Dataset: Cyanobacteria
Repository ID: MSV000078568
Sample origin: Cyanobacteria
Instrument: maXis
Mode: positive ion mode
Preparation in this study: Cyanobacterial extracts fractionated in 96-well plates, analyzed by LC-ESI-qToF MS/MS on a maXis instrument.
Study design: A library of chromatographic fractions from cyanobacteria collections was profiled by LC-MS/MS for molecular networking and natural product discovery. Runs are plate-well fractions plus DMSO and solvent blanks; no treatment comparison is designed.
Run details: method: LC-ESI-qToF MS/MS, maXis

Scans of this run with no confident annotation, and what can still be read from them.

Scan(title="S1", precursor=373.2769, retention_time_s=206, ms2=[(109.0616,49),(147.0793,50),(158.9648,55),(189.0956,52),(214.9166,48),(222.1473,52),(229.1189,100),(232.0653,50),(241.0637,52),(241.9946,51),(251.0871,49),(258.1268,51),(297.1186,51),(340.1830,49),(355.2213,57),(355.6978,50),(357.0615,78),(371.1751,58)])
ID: Best ion formula, uncertain: C24H37O3+. A better scan would help confirm this. Much of the strong signal is not assigned to this ion.

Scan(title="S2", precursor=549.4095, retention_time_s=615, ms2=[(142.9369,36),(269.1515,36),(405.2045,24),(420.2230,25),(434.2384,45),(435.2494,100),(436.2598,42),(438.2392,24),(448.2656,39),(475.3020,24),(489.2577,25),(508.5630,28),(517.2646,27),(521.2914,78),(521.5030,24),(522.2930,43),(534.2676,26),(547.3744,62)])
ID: Best ion formula, uncertain: C33H55O6+. The selected precursor is its M+2 isotope peak.

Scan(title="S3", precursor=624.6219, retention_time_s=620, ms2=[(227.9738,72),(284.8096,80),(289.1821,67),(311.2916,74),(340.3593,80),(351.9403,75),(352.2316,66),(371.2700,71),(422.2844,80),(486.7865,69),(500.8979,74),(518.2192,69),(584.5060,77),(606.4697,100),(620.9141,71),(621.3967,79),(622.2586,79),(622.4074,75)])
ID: Best ion formula, uncertain: C40H80NO3+. The selected precursor is its M+2 isotope peak.

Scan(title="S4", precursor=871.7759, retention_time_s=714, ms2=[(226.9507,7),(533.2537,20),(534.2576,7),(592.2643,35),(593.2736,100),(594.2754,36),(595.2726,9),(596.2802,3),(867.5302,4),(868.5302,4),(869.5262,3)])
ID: Best ion formula, uncertain: C56H103O6+. Another ion of the same compound would help confirm this. Much of the strong signal is not assigned to this ion.
